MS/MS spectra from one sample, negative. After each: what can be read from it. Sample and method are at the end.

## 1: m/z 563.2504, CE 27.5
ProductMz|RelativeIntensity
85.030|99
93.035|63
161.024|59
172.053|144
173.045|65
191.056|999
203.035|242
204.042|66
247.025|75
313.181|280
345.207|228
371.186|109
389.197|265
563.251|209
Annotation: Ranked ion formulas (unconfirmed): C29H39O11-, score 0.61. Assuming C29H39O11-: fragment formulas: 389.197 C22H29O6-, 371.186 C22H27O5-, 345.207 C21H29O4-, 313.181 C20H25O3-, 247.025 C12H7O6-, 203.035 C11H7O4-, 191.056 C7H11O6-, 173.045 C7H9O5-, 161.024 C9H5O3-, 93.035 C6H5O-, 85.030 C4H5O2-. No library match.

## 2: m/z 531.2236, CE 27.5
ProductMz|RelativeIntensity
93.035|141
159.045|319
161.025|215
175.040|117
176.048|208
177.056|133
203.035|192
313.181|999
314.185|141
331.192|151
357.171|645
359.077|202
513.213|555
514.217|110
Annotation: Ion formula probably C28H35O10-. Estimated probability 0.87.
Peak assignments: 513.213 C28H33O9- (loss of H2O) | 359.077 C18H15O8- (loss of C10H20O2) | 357.171 C21H25O5- (loss of C7H10O5) | 331.192 C20H27O4- | 313.181 C20H25O3- | 203.035 C11H7O4- | 177.056 C10H9O3- | 176.048 C10H8O3-• | 175.040 C10H7O3- | 161.025 C9H5O3- | 159.045 C10H7O2- | 93.035 C6H5O-

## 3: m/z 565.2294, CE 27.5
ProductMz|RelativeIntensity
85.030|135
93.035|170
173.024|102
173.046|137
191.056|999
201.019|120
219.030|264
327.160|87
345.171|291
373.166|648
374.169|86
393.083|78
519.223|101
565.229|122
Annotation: Ion formula probably C28H37O12-. Estimated probability 0.82.
Peak assignments: 565.229 C28H37O12- (precursor) | 519.223 C27H35O10- (loss of CH2O2) | 393.083 C18H17O10- (loss of C10H20O2) | 373.166 C21H25O6- (loss of C7H12O6) | 345.171 C20H25O5- | 327.160 C20H23O4- | 219.030 C11H7O5- | 191.056 C7H11O6- | 173.046 C7H9O5- | 93.035 C6H5O- | 85.030 C4H5O2-

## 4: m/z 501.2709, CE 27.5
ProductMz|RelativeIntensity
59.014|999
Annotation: Low-mass fragments fit 59.014 C2H3O2-. Ranked ion formulas (unconfirmed): C25H41O10-, score 0.48; C26H37N4O6-, score 0.10. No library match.

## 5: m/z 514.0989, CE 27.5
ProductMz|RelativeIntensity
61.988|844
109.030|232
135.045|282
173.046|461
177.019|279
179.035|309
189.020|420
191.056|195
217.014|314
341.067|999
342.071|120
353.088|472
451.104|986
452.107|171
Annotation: Ranked ion formulas (unconfirmed): C24H20NO12-, score 0.87; C16H26N3O12P2-, score 0.09. Assuming C24H20NO12-: fragment formulas: 341.067 C18H13O7-, 191.056 C7H11O6-, 179.035 C9H7O4-, 177.019 C9H5O4-, 173.046 C7H9O5-, 135.045 C8H7O2-, 109.030 C6H5O2-. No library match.

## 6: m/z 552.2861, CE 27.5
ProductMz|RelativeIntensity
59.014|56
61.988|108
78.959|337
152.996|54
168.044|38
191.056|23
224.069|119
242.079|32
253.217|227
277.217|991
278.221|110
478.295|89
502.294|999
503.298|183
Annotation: Ion formula probably C26H48ClNO7P-. Likely class: Glycerophospholipids. Estimated probability 0.81.
Peak assignments: 277.217 C18H29O2- | 253.217 C16H29O2- | 59.014 C2H3O2-

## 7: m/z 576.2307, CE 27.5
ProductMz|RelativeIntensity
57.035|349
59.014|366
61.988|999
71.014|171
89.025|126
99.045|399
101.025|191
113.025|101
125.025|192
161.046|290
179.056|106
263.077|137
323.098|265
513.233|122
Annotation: Ion formula probably C25H38NO14-. Estimated probability 0.51.
Peak assignments: 323.098 C12H19O10- | 263.077 C10H15O8- | 179.056 C6H11O6- | 161.046 C6H9O5- | 125.025 C6H5O3- | 113.025 C5H5O3- | 101.025 C4H5O3- | 99.045 C5H7O2- | 89.025 C3H5O3- | 71.014 C3H3O2- | 59.014 C2H3O2- | 57.035 C3H5O-

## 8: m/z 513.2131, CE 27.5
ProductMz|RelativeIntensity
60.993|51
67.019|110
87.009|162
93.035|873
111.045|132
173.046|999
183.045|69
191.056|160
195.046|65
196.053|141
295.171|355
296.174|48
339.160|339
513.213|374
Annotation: Low-mass fragments fit 111.045 C6H7O2-, 93.035 C6H5O-, 87.009 C3H3O3-, 67.019 C4H3O-. Often a marker: 93.035 (phenolate); isomers are possible. Formula: undetermined. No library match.

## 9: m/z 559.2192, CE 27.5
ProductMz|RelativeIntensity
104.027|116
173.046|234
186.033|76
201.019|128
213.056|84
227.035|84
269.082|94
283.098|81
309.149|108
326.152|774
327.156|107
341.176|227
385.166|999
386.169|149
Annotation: Ranked ion formulas (unconfirmed): C30H31N4O7-, score 0.13. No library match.

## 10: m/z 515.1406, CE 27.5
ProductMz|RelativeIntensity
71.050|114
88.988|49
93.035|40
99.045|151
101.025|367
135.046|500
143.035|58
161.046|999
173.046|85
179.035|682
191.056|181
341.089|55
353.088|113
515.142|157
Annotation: Tentatively O=C(C=Cc1ccc(OC2OC(CO)C(O)C(O)C2O)c(O)c1)OC1CC(O)(C(=O)O)CC(O)C1O or a related isomer (C22H28O14, [M-H]-). Estimated probability 0.51.
Peak assignments: 515.142 C22H27O14- (precursor) | 353.088 C16H17O9- (loss of C6H10O5) | 341.089 C15H17O9- (loss of C7H10O5) | 191.056 C7H11O6- | 179.035 C9H7O4- | 173.046 C7H9O5- | 161.046 C6H9O5- | 143.035 C6H7O4- | 135.046 C8H7O2- | 101.025 C4H5O3- | 99.045 C5H7O2- | 93.035 C6H5O- | 88.988 C2HO4- | 71.050 C4H7O-
Possible structures for C22H28O14 [M-H]- (probability): O=C(C=Cc1ccc(OC2OC(CO)C(O)C(O)C2O)c(O)c1)OC1CC(O)(C(=O)O)CC(O)C1O (0.33) | 4-O-(4-O-glucopyranosylcaffeoyl)quinic acid, O=C(C=Cc1ccc(OC2OC(CO)C(O)C(O)C2O)c(O)c1)OC1C(O)CC(O)(C(=O)O)CC1O (0.06) | something else (0.61)

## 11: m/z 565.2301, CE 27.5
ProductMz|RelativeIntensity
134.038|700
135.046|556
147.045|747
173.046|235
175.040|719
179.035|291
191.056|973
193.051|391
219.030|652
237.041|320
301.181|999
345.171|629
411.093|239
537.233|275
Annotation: Ion formula probably C28H37O12-. Estimated probability 0.78.
Peak assignments: 537.233 C27H37O11- (loss of CO) | 411.093 C18H19O11- (loss of C10H18O) | 345.171 C20H25O5- | 301.181 C19H25O3- | 237.041 C11H9O6- | 219.030 C11H7O5- | 193.051 C10H9O4- | 191.056 C7H11O6- | 179.035 C9H7O4- | 175.040 C10H7O3- | 173.046 C7H9O5- | 147.045 C9H7O2- | 135.046 C8H7O2- | 134.038 C8H6O2-•

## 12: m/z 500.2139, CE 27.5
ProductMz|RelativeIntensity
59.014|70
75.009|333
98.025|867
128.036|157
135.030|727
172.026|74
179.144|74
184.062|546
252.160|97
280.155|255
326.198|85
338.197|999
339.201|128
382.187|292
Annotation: Ranked ion formulas (unconfirmed): C23H34NO11-, score 0.81. Assuming C23H34NO11-: peaks explained: 382.187 C19H28NO7-, 338.197 C18H28NO5-, 326.198 C17H28NO5-, 280.155 C15H22NO4-, 252.160 C14H22NO3-, 184.062 C8H10NO4-, 179.144 C12H19O-, 172.026 C6H6NO5-, 135.030 C4H7O5-, 128.036 C5H6NO3-, 98.025 C4H4NO2-, 75.009 C2H3O3-, 59.014 C2H3O2-. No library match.

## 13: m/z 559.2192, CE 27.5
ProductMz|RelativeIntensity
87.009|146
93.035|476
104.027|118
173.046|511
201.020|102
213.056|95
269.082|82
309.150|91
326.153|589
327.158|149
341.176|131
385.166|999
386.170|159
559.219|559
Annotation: Low-mass fragments fit 173.046 C7H9O5-, 93.035 C6H5O-, 87.009 C3H3O3-. Often a marker: 93.035 (phenolate); isomers are possible. Formula: undetermined. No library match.

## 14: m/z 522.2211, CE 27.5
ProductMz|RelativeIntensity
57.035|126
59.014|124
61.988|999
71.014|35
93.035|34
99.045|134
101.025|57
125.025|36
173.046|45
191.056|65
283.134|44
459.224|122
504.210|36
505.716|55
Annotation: Low-mass fragments fit 101.025 C4H5O3-, 99.045 C5H7O2-, 59.014 C2H3O2-, 57.035 C3H5O-. Formula: undetermined. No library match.

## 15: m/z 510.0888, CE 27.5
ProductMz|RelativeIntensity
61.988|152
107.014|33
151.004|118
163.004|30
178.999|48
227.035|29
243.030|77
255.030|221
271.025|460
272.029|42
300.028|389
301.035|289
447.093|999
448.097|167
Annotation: Ion formula probably C21H20NO14-. Estimated probability 0.58.
Peak assignments: 301.035 C15H9O7- | 300.028 C15H8O7-• | 243.030 C13H7O5-

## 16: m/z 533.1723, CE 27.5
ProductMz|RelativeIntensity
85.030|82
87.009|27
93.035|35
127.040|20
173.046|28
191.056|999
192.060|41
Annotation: Ion formula probably C19H33O17-. Estimated probability 0.82.
Peak assignments: 191.056 C7H11O6- | 85.030 C4H5O2-

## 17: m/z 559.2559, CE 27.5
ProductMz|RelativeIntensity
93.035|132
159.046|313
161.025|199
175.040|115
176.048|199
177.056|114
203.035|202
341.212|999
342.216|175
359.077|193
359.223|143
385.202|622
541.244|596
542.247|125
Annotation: Ranked ion formulas (unconfirmed): C30H39O10-, score 0.82; C31H35N4O6-, score 0.12. Assuming C30H39O10-: fragment formulas: 541.244 C30H37O9-, 385.202 C23H29O5-, 359.223 C22H31O4-, 359.077 C18H15O8-, 341.212 C22H29O3-, 203.035 C11H7O4-, 177.056 C10H9O3-, 175.040 C10H7O3-, 161.025 C9H5O3-, 159.046 C10H7O2-, 93.035 C6H5O-. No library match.

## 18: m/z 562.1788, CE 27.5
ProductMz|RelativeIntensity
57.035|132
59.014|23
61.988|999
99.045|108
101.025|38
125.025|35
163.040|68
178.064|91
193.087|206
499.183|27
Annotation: Ranked ion formulas (unconfirmed): C23H32NO15-, score 0.59; C22H33N3O12P-, score 0.08. Assuming C23H32NO15-: fragments: 193.087 C11H13O3-, 163.040 C9H7O3-, 99.045 C5H7O2-, 57.035 C3H5O-. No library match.

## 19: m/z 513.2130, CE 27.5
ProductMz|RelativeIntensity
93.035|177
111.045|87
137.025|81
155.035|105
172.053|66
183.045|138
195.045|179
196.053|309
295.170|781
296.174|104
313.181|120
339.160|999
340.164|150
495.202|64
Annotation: Ion formula probably C28H33O9-. Estimated probability 0.58.
Peak assignments: 495.202 C28H31O8- (loss of H2O) | 339.160 C21H23O4- (loss of C7H10O5) | 313.181 C20H25O3- | 295.170 C20H23O2- | 196.053 C13H8O2-• | 195.045 C13H7O2- | 183.045 C12H7O2- | 155.035 C7H7O4- | 137.025 C7H5O3- | 111.045 C6H7O2- | 93.035 C6H5O-

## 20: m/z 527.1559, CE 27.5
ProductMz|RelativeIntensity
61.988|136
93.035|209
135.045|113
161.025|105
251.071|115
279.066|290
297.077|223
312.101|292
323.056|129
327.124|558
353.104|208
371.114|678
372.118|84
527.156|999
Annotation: Low-mass fragments fit 93.035 C6H5O-. Often a marker: 93.035 (phenolate); isomers are possible. Ranked ion formulas (unconfirmed): C28H23N4O7-, score 0.12. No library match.

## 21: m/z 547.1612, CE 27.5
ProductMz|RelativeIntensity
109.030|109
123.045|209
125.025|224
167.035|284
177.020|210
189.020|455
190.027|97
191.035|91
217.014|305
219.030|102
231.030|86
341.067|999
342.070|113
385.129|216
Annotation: Ion C30H27O10-, likely [M-H]- of C30H28O10; structure open. Estimated probability 0.82.
Peak assignments: 385.129 C21H21O7- (loss of C9H6O3) | 341.067 C18H13O7- | 231.030 C12H7O5- | 219.030 C11H7O5- | 191.035 C10H7O4- | 177.020 C9H5O4- | 167.035 C8H7O4- | 125.025 C6H5O3- | 123.045 C7H7O2- | 109.030 C6H5O2-

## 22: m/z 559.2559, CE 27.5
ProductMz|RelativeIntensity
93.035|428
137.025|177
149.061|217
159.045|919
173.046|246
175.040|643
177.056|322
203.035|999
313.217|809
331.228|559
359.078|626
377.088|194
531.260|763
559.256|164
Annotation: Ranked ion formulas (unconfirmed): C30H39O10-, score 0.74; C31H35N4O6-, score 0.12. Assuming C30H39O10-: fragment formulas: 531.260 C29H39O9-, 377.088 C18H17O9-, 359.078 C18H15O8-, 331.228 C21H31O3-, 313.217 C21H29O2-, 203.035 C11H7O4-, 177.056 C10H9O3-, 175.040 C10H7O3-, 173.046 C7H9O5-, 159.045 C10H7O2-, 149.061 C9H9O2-, 137.025 C7H5O3-, 93.035 C6H5O-. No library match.

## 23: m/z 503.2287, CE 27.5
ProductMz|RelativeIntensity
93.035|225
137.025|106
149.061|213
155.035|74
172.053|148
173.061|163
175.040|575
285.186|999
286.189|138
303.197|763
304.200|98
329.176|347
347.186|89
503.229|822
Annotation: Ion formula probably C27H35O9-. Estimated probability 0.86.
Peak assignments: 503.229 C27H35O9- (precursor) | 347.186 C20H27O5- (loss of C7H8O4) | 329.176 C20H25O4- (loss of C7H10O5) | 303.197 C19H27O3- | 285.186 C19H25O2- | 175.040 C10H7O3- | 173.061 C11H9O2- | 172.053 C11H8O2-• | 155.035 C7H7O4- | 149.061 C9H9O2- | 137.025 C7H5O3- | 93.035 C6H5O-

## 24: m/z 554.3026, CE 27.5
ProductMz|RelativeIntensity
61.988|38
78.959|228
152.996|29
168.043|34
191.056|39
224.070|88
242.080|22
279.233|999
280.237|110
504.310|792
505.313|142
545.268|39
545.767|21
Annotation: Likely the lipid LPC 18:2 (C26H50NO7P, [M+Cl]-). Estimated probability 0.71.
Peak assignments: 279.233 C18H31O2-

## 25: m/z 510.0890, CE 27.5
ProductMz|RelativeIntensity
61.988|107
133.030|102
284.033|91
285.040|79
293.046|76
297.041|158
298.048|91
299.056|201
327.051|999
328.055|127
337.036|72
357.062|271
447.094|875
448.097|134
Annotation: Ion formula probably C21H20NO14-. Estimated probability 0.68.
Peak assignments: 357.062 C18H13O8- (loss of C3H7NO6) | 327.051 C17H11O7- (loss of C4H9NO7) | 299.056 C16H11O6- | 297.041 C16H9O6- | 293.046 C17H9O5- | 285.040 C15H9O6- | 133.030 C8H5O2-

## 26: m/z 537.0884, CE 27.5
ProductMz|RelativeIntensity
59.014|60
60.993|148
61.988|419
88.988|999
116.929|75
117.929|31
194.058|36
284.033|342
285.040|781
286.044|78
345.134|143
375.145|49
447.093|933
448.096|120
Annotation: Ion formula probably C23H21O15-. Estimated probability 0.83.
Peak assignments: 447.093 C21H19O11- (loss of C2H2O4) | 285.040 C15H9O6- | 284.033 C15H8O6-• | 88.988 C2HO4- | 60.993 CHO3- | 59.014 C2H3O2-

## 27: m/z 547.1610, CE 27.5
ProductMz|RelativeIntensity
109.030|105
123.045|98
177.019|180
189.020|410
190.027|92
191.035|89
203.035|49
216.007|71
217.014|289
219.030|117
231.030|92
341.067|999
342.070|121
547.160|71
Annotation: Ion C30H27O10-, likely [M-H]- of C30H28O10; structure open. Estimated probability 0.83.
Peak assignments: 547.160 C30H27O10- (precursor) | 341.067 C18H13O7- | 231.030 C12H7O5- | 219.030 C11H7O5- | 203.035 C11H7O4- | 191.035 C10H7O4- | 177.019 C9H5O4- | 123.045 C7H7O2- | 109.030 C6H5O2-

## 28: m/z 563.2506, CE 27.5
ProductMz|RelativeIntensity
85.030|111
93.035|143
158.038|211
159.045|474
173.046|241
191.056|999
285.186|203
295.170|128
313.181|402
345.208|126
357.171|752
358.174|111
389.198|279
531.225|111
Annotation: Precursor loses CH4O to 531.225. Low-mass fragments fit 93.035 C6H5O-, 85.030 C4H5O2-. Ranked ion formulas (unconfirmed): C29H39O11-, score 0.45. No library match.

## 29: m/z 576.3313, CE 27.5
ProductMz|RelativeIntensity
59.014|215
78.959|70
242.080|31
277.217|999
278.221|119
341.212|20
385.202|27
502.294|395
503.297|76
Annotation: Ion C28H51NO9P-, likely [M+CH3COO]- of C26H48NO7P; structure open. Likely class: Glycerophospholipids. Estimated probability 0.85.
Peak assignments: 502.294 C25H45NO7P- (loss of C3H6O2) | 277.217 C18H29O2- | 78.959 O3P- | 59.014 C2H3O2-

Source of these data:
Species named by the depositors: Houttuynia cordata
Instrument: Q Exactive
Project: Reference metabolome of Houttuynia cordata, several tissues, redundant spectra removed
